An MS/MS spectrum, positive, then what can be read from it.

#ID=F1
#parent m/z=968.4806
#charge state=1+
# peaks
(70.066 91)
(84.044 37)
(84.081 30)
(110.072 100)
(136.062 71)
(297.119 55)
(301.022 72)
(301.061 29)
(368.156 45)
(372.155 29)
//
Low-mass fragments fit 84.081 C5H10N+, 84.044 C4H6NO+, 70.066 C4H8N+. Commonly read as 84.081 (lysine or pipecolate immonium), 84.044 (glutamate or glutamine fragment), 70.066 (proline immonium), though other structures fit.

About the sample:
Organism listed for the study: Rattus norvegicus
Instrument: Thermo Q Exactive HF-X Orbitrap
Preparation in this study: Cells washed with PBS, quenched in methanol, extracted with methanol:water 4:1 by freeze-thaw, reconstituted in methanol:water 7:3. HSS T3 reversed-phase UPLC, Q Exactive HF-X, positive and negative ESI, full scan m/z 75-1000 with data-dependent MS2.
Method: positive ion mode, reversed phase HSS T3
This injection: material: Rat H9C2 cell line; chromatography: Reversed phase; ACQUITY UPLC HSS T3 (100 x 2.1mm,1.8um)
Study: The metabolic effects of succinylation and desuccinylation of HADHB at lysine 292
